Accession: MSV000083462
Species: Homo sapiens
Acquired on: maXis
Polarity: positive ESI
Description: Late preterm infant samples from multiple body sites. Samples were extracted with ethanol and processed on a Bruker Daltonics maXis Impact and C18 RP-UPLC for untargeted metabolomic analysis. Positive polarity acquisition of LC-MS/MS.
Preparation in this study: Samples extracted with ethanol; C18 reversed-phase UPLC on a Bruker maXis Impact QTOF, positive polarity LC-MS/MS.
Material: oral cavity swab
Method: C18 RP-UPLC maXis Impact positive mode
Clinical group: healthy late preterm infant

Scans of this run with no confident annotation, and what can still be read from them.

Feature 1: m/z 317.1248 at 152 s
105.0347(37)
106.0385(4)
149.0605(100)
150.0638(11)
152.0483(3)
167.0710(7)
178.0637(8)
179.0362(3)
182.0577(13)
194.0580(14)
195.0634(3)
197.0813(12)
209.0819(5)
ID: Tentative composition C14H21O8+. A better scan would help confirm this.
Peak formulas, by exact mass: 105.0347 = C7H5O+ | 149.0605 = C9H9O2+ (C5H12O6 lost) | 167.0710 = C9H11O3+ (C5H10O5 lost) | 197.0813 = C10H13O4+ (C4H8O4 lost) | 209.0819 = C11H13O4+ (C3H8O4 lost)

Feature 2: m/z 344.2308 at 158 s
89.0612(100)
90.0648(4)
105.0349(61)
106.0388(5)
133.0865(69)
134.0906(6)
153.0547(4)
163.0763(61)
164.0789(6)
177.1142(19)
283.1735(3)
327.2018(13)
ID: Likely heptaethylene glycol, OCCOCCOCCOCCOCCOCCOCCO (C14H30O8, [M+NH4]+). Likely class: Organooxygen compounds.
Structure candidates for C14H30O8 [M+NH4]+, most likely first: 88% heptaethylene glycol, OCCOCCOCCOCCOCCOCCOCCO | 12% other
Peak formulas, by exact mass: 89.0612 = C4H9O2+ (piece *CCOCCO) | 105.0349 = C7H5O+ | 133.0865 = C6H13O3+ (piece *CCOCCOCCO) | 153.0547 = C8H9O3+ (C6H25NO5 lost) | 163.0763 = C10H11O2+ (C4H23NO6 lost) | 177.1142 = C8H17O4+ (piece *CCOCCOCCOCCO) | 327.2018 = C14H31O8+ (NH3 lost)

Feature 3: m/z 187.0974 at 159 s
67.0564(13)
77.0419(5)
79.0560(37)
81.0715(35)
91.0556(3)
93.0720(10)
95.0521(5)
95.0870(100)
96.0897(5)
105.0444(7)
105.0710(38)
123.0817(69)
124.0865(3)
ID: Tentative composition C9H15O4+. A better scan would help confirm this.
Peak formulas, by exact mass: 79.0560 = C6H7+ (C3H8O4 lost) | 81.0715 = C6H9+ (C3H6O4 lost) | 93.0720 = C7H9+ (C2H6O4 lost) | 95.0870 = C7H11+ (C2H4O4 lost) | 105.0710 = C8H9+ (CH6O4 lost) | 123.0817 = C8H11O+ (CH2O2 + H2O lost)

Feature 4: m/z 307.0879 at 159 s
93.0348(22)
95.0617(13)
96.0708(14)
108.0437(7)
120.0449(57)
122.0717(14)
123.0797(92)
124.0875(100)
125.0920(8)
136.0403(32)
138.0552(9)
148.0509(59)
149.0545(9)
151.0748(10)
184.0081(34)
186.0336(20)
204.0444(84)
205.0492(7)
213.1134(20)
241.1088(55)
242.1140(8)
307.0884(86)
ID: Likely Cc1cc(C)nc(NS(=O)(=O)c2ccc(NC=O)cc2)n1 (C13H14N4O3S, [M+H]+). Likely class: Benzene and substituted derivatives.
Structure candidates for C13H14N4O3S [M+H]+, most likely first: 72% Cc1cc(C)nc(NS(=O)(=O)c2ccc(NC=O)cc2)n1 | 28% other
Peak formulas, by exact mass: 93.0348 = C6H5O+ | 95.0617 = C5H7N2+ | 108.0437 = C6H6NO+ (C7H9N3O2S lost) | 120.0449 = C7H6NO+ (piece *c1ccc(NC=O)cc1) | 122.0717 = C6H8N3+ (piece *Nc1nc(C)cc(C)n1) | 123.0797 = C8H11O+ (C5H4N4O2S lost) | 124.0875 = C6H10N3+ (piece *Nc1nc(C)cc(C)n1) | 136.0403 = C7H6NO2+ (C6H9N3OS lost) | 138.0552 = C7H8NO2+ (C6H7N3OS lost) | 148.0509 = C7H6N3O+ (C6H9NO2S lost) | 151.0748 = C9H11O2+ (C4H4N4OS lost) | 184.0081 = C7H6NO3S+ (piece *S(=O)(=O)c1ccc(NC=O)cc1) | 186.0336 = C6H8N3O2S+ (piece *S(=O)(=O)Nc1nc(C)cc(C)n1) | 204.0444 = C6H10N3O3S+ (C7H5N lost) | 213.1134 = C12H13N4+ (CH2O3S lost) | 241.1088 = C13H13N4O+ (H2O2S lost) | 307.0884 = C13H15N4O3S+ precursor

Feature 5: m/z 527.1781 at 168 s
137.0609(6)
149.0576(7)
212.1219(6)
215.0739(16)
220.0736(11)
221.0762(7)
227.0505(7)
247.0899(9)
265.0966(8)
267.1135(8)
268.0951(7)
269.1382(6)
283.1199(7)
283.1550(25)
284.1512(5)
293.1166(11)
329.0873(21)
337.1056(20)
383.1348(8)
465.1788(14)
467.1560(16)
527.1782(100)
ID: Likely formula C22H32O13 ([M+Na]+, ion C22H32NaO13+). Likely class: Saccharolipids. A better scan would help confirm this.
Structure candidates for C22H32O13 [M+Na]+, most likely first: 13% COc1cc(CC(O)CO)ccc1OC1OC(COC(=O)CC(C)(O)CC(=O)O)C(O)C(O)C1O (in silico) | 87% other
Peak formulas, by exact mass: 137.0609 = C8H9O2+ | 149.0576 = C7H10NaO2+ | 283.1199 = C14H19O6+ | 293.1166 = C19H17O3+ | 337.1056 = C20H17O5+ (C2H15NaO8 lost) | 465.1788 = C21H30NaO10+ (CH2O3 lost) | 527.1782 = C22H32NaO13+ precursor

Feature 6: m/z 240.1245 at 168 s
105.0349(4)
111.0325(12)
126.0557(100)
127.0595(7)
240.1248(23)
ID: Likely formula C12H17NO4 ([M+H]+, ion C12H18NO4+).
Peak formulas, by exact mass: 105.0349 = C7H5O+ (C5H13NO3 lost) | 126.0557 = C6H8NO2+ (C6H10O2 lost) | 240.1248 = C12H18NO4+ precursor

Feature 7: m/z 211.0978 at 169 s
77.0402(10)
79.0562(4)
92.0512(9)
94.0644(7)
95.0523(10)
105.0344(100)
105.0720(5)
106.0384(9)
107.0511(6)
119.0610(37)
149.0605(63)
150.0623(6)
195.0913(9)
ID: Tentatively 2-(2-Hydroxyethoxy)ethyl benzoate, O=C(OCCOCCO)c1ccccc1 or a related isomer (C11H14O4, [M+H]+). Likely class: Benzene and substituted derivatives.
Structure candidates for C11H14O4 [M+H]+, most likely first: 40% 2-(2-Hydroxyethoxy)ethyl benzoate, O=C(OCCOCCO)c1ccccc1 | 60% other
Peak formulas, by exact mass: 77.0402 = C6H5+ (C5H10O4 lost) | 79.0562 = C6H7+ (C5H8O4 lost) | 105.0344 = C7H5O+ (C4H10O3 lost) | 105.0720 = C8H9+ (C3H6O4 lost) | 107.0511 = C7H7O+ (C4H8O3 lost) | 149.0605 = C9H9O2+ (C2H6O2 lost)

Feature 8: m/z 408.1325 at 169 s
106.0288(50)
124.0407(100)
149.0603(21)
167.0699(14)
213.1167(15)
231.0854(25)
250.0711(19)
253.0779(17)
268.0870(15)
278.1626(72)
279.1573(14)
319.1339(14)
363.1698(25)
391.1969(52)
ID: Tentative composition C19H22NO9+.
Peak formulas, by exact mass: 106.0288 = C6H4NO+ | 124.0407 = C6H6NO2+ | 149.0603 = C9H9O2+ | 167.0699 = C9H11O3+ | 231.0854 = C10H15O6+ (C9H7NO3 lost) | 250.0711 = C12H12NO5+ (C7H10O4 lost)

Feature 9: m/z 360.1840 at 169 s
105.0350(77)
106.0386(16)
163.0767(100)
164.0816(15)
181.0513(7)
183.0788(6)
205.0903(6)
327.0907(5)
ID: [M+NH4]+ of C20H22O5; best candidate, uncertain: Di(propylene glycol) dibenzoate, CC(COCC(C)OC(=O)c1ccccc1)OC(=O)c1ccccc1. Likely class: Benzene and substituted derivatives.
Structure candidates for C20H22O5 [M+NH4]+, most likely first: 62% Di(propylene glycol) dibenzoate, CC(COCC(C)OC(=O)c1ccccc1)OC(=O)c1ccccc1 | 14% 2-(2-benzoyloxypropoxy)propyl benzoate, CC(COC(=O)c1ccccc1)OCC(C)OC(=O)c1ccccc1 | 6% 2-(1-benzoyloxypropan-2-yloxy)propyl benzoate, CC(COC(=O)c1ccccc1)OC(C)COC(=O)c1ccccc1 | 4% 3-(3-benzoyloxypropoxy)propyl benzoate, O=C(OCCCOCCCOC(=O)c1ccccc1)c1ccccc1 | 14% other
Peak formulas, by exact mass: 105.0350 = C7H5O+ | 163.0767 = C10H11O2+ (C10H15NO3 lost) | 181.0513 = C9H9O4+ (C11H17NO lost)

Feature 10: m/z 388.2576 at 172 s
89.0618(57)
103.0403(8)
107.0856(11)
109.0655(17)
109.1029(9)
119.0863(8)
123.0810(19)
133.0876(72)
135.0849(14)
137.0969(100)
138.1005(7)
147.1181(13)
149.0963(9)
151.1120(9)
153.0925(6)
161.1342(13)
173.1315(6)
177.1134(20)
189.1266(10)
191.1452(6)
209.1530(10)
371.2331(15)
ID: [M+NH4]+ of C16H34O9; best candidate, uncertain: Octaethylene glycol, OCCOCCOCCOCCOCCOCCOCCOCCO. A better scan would help confirm this.
Structure candidates for C16H34O9 [M+NH4]+, most likely first: 66% Octaethylene glycol, OCCOCCOCCOCCOCCOCCOCCOCCO | 34% other
Peak formulas, by exact mass: 89.0618 = C4H9O2+ | 103.0403 = C4H7O3+ | 107.0856 = C8H11+ | 109.0655 = C7H9O+ | 109.1029 = C8H13+ | 119.0863 = C9H11+ | 123.0810 = C8H11O+ | 133.0876 = C6H13O3+ | 137.0969 = C9H13O+ | 147.1181 = C11H15+ | 149.0963 = C10H13O+ | 151.1120 = C10H15O+ | 153.0925 = C9H13O2+ | 161.1342 = C12H17+ | 173.1315 = C13H17+ | 177.1134 = C8H17O4+ | 189.1266 = C13H17O+ (C3H21NO8 lost) | 191.1452 = C13H19O+ (C3H19NO8 lost) | 209.1530 = C13H21O2+ (C3H17NO7 lost)

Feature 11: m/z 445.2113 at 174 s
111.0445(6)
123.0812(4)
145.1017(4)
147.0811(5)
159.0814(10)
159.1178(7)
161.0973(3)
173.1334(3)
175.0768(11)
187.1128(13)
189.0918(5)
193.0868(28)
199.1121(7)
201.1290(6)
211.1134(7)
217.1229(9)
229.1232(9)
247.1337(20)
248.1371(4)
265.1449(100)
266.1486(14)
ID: Tentatively dihydrophaseic acid 4-O-glucoside, CC(C=CC1(O)C2(C)COC1(C)CC(OC1OC(CO)C(O)C(O)C1O)C2)=CC(=O)O or a related isomer (C21H32O10, [M+H]+). Likely class: Prenol lipids.
Structure candidates for C21H32O10 [M+H]+, most likely first: 69% dihydrophaseic acid 4-O-glucoside, CC(C=CC1(O)C2(C)COC1(C)CC(OC1OC(CO)C(O)C(O)C1O)C2)=CC(=O)O | 9% CC1C2(OC3OC(CO)C(O)C(O)C3O)CC34CC(=O)OC3(CC(O)C4C)C1(C)CO2 | 22% other
Peak formulas, by exact mass: 111.0445 = C6H7O2+ | 145.1017 = C11H13+ | 147.0811 = C10H11O+ | 159.0814 = C11H11O+ | 159.1178 = C12H15+ | 175.0768 = C11H11O2+ | 187.1128 = C13H15O+ | 189.0918 = C12H13O2+ | 193.0868 = C11H13O3+ | 199.1121 = C14H15O+ | 201.1290 = C14H17O+ | 211.1134 = C15H15O+ | 217.1229 = C14H17O2+ | 229.1232 = C15H17O2+ | 247.1337 = C15H19O3+ (C6H14O7 lost) | 265.1449 = C15H21O4+ (C6H12O6 lost)

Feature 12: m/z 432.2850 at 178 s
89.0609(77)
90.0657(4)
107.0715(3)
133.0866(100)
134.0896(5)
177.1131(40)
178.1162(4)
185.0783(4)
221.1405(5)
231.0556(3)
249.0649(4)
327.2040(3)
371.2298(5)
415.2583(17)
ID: Likely Nonaethylene glycol, OCCOCCOCCOCCOCCOCCOCCOCCOCCO (C18H38O10, [M+NH4]+). Likely class: Organooxygen compounds.
Structure candidates for C18H38O10 [M+NH4]+, most likely first: 87% Nonaethylene glycol, OCCOCCOCCOCCOCCOCCOCCOCCOCCO | 13% other
Peak formulas, by exact mass: 89.0609 = C4H9O2+ (piece *CCOCCO) | 133.0866 = C6H13O3+ (piece *CCOCCOCCO) | 177.1131 = C8H17O4+ (piece *CCOCCOCCOCCO) | 221.1405 = C10H21O5+ (piece *CCOCCOCCOCCOCCO) | 371.2298 = C16H35O9+ (piece *OCCOCCOCCOCCOCCOCCOCCOCCO) | 415.2583 = C18H39O10+ (NH3 lost)

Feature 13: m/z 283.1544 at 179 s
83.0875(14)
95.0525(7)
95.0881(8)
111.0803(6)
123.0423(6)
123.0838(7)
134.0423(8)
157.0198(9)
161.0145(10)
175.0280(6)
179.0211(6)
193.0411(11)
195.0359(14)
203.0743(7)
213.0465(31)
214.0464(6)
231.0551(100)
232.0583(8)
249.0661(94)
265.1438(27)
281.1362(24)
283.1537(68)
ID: Tentative composition C13H24NaO5+. A better scan would help confirm this. Some main peaks are unassigned, so the spectrum may be mixed.

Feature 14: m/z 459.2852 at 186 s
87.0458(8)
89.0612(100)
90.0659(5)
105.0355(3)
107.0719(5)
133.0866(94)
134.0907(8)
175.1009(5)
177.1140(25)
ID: Likely decaethylene glycol, OCCOCCOCCOCCOCCOCCOCCOCCOCCOCCO (C20H42O11, [M+H]+). Likely class: Organooxygen compounds.
Structure candidates for C20H42O11 [M+H]+, most likely first: 87% decaethylene glycol, OCCOCCOCCOCCOCCOCCOCCOCCOCCOCCO | 13% other
Peak formulas, by exact mass: 87.0458 = C4H7O2+ | 89.0612 = C4H9O2+ (piece *CCOCCO) | 107.0719 = C4H11O3+ (piece *OCCOCCO) | 133.0866 = C6H13O3+ (piece *CCOCCOCCO) | 177.1140 = C8H17O4+ (piece *CCOCCOCCOCCO)

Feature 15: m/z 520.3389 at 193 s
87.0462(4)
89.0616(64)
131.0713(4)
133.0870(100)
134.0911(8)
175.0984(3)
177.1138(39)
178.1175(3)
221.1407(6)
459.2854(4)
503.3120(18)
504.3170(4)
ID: Likely undecaethylene glycol, OCCOCCOCCOCCOCCOCCOCCOCCOCCOCCOCCO (C22H46O12, [M+NH4]+). Likely class: Organooxygen compounds.
Structure candidates for C22H46O12 [M+NH4]+, most likely first: 85% undecaethylene glycol, OCCOCCOCCOCCOCCOCCOCCOCCOCCOCCOCCO | 15% other
Peak formulas, by exact mass: 89.0616 = C4H9O2+ (piece *CCOCCO) | 131.0713 = C6H11O3+ | 133.0870 = C6H13O3+ (piece *CCOCCOCCO) | 177.1138 = C8H17O4+ (piece *CCOCCOCCOCCO) | 221.1407 = C10H21O5+ (piece *CCOCCOCCOCCOCCO) | 503.3120 = C22H47O12+ (NH3 lost)

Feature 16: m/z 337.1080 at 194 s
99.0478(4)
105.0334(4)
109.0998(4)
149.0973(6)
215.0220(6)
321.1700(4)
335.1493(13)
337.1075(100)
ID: Tentative composition C18H18NaO5+. A better scan would help confirm this.

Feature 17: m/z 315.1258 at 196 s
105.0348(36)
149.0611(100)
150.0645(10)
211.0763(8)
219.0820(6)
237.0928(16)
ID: Likely Diethylene glycol dibenzoate, O=C(OCCOCCOC(=O)c1ccccc1)c1ccccc1 or a close isomer (C18H18O5, [M+H]+).
Structure candidates for C18H18O5 [M+H]+, most likely first: 47% Diethylene glycol dibenzoate, O=C(OCCOCCOC(=O)c1ccccc1)c1ccccc1 | 53% other
Peak formulas, by exact mass: 105.0348 = C7H5O+ | 149.0611 = C9H9O2+ (C9H10O3 lost) | 211.0763 = C14H11O2+ (C4H8O3 lost) | 219.0820 = C16H11O+ (C2H8O4 lost) | 237.0928 = C16H13O2+ (C2H6O3 lost)

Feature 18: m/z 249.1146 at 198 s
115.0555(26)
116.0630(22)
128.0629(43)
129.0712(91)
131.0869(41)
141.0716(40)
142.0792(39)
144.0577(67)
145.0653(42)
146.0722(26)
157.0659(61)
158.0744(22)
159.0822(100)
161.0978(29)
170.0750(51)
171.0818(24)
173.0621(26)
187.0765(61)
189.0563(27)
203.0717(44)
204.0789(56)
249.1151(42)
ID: Tentative composition C14H17O4+. A better scan would help confirm this.
Peak formulas, by exact mass: 115.0555 = C9H7+ (C5H10O4 lost) | 129.0712 = C10H9+ (C4H8O4 lost) | 131.0869 = C10H11+ (C4H6O4 lost) | 141.0716 = C11H9+ (C3H8O4 lost) | 145.0653 = C10H9O+ (C4H8O3 lost) | 157.0659 = C11H9O+ (C3H8O3 lost) | 159.0822 = C11H11O+ (C3H6O3 lost) | 161.0978 = C11H13O+ (C3H4O3 lost) | 171.0818 = C12H11O+ (C2H6O3 lost) | 173.0621 = C11H9O2+ (C3H8O2 lost) | 187.0765 = C12H11O2+ (C2H6O2 lost) | 189.0563 = C11H9O3+ (C3H8O lost) | 203.0717 = C12H11O3+ (C2H6O lost) | 249.1151 = C14H17O4+ precursor

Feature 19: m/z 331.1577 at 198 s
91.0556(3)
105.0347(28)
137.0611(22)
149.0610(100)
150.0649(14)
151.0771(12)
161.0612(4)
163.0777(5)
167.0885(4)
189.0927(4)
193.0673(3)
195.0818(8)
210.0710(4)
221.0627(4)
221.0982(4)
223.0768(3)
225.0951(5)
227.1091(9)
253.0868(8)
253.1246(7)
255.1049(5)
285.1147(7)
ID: Likely formula C19H22O5 ([M+H]+, ion C19H23O5+). A better scan would help confirm this.
Peak formulas, by exact mass: 105.0347 = C7H5O+ | 137.0611 = C8H9O2+ (C11H14O3 lost) | 149.0610 = C9H9O2+ (C10H14O3 lost) | 151.0771 = C9H11O2+ (C10H12O3 lost) | 163.0777 = C10H11O2+ (C9H12O3 lost) | 189.0927 = C12H13O2+ (C7H10O3 lost) | 195.0818 = C14H11O+ (C5H12O4 lost) | 221.0982 = C16H13O+ (C3H10O4 lost) | 227.1091 = C15H15O2+ (C4H8O3 lost) | 253.0868 = C16H13O3+ (C3H10O2 lost) | 253.1246 = C17H17O2+ (C2H6O3 lost) | 255.1049 = C16H15O3+ (C3H8O2 lost) | 285.1147 = C17H17O4+ (C2H6O lost)

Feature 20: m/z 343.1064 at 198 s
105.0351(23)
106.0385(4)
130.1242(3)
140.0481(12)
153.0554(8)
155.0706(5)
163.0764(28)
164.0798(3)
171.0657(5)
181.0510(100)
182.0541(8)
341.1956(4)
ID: Tentatively COc1cc(C(=O)OCC2OC(O)C(O)C(O)C2O)cc(OC)c1O or a related isomer (C15H20O10, [M+H-H2O]+).
Structure candidates for C15H20O10 [M+H-H2O]+, most likely first: 30% COc1cc(C(=O)OCC2OC(O)C(O)C(O)C2O)cc(OC)c1O | 8% Benzoic acid + 1O, 2MeO, O-Hex, COc1cc(C(=O)OC2OC(CO)C(O)C(O)C2O)cc(OC)c1O | 5% COc1cc(C(=O)OC2C(O)OC(CO)C(O)C2O)cc(OC)c1O | 4% COc1cc(C(=O)OC2C(O)C(O)OC(CO)C2O)cc(OC)c1O (in silico) | 53% other
Peak formulas, by exact mass: 105.0351 = C7H5O+ | 153.0554 = C8H9O3+ (C7H10O6 lost) | 155.0706 = C8H11O3+ (C7H8O6 lost) | 163.0764 = C10H11O2+ (C5H8O7 lost) | 171.0657 = C8H11O4+ (C7H8O5 lost) | 181.0510 = C9H9O4+ (C6H10O5 lost)

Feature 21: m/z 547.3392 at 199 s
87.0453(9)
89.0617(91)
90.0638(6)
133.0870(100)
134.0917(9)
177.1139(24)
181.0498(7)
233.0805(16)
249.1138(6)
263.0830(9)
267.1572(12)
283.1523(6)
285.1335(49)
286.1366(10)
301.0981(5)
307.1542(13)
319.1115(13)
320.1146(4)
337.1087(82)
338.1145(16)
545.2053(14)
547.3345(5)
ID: Likely dodecaethylene glycol, OCCOCCOCCOCCOCCOCCOCCOCCOCCOCCOCCOCCO (C24H50O13, [M+H]+). Likely class: Organooxygen compounds.
Structure candidates for C24H50O13 [M+H]+, most likely first: 77% dodecaethylene glycol, OCCOCCOCCOCCOCCOCCOCCOCCOCCOCCOCCOCCO | 23% other
Peak formulas, by exact mass: 87.0453 = C4H7O2+ | 89.0617 = C4H9O2+ (piece *CCOCCO) | 133.0870 = C6H13O3+ (piece *CCOCCOCCO) | 177.1139 = C8H17O4+ (piece *CCOCCOCCOCCO) | 181.0498 = C9H9O4+ | 233.0805 = C13H13O4+ | 249.1138 = C14H17O4+ | 267.1572 = C15H23O4+ | 285.1335 = C14H21O6+ | 547.3345 = C24H51O13+ precursor

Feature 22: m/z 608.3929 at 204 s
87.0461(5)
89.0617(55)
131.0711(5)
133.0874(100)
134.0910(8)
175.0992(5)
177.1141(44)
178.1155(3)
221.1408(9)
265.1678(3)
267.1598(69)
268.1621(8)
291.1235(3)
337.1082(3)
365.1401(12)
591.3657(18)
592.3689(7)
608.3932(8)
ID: [M+NH4]+ of C26H54O14; best candidate, uncertain: HO-PEG13-OH, OCCOCCOCCOCCOCCOCCOCCOCCOCCOCCOCCOCCOCCO. Likely class: Organooxygen compounds.
Structure candidates for C26H54O14 [M+NH4]+, most likely first: 62% HO-PEG13-OH, OCCOCCOCCOCCOCCOCCOCCOCCOCCOCCOCCOCCOCCO | 38% other
Peak formulas, by exact mass: 87.0461 = C4H7O2+ | 89.0617 = C4H9O2+ | 131.0711 = C6H11O3+ | 133.0874 = C6H13O3+ | 177.1141 = C8H17O4+ | 221.1408 = C10H21O5+ | 267.1598 = C15H23O4+ | 591.3657 = C26H55O14+ (NH3 lost) | 608.3932 = C26H58NO14+ precursor
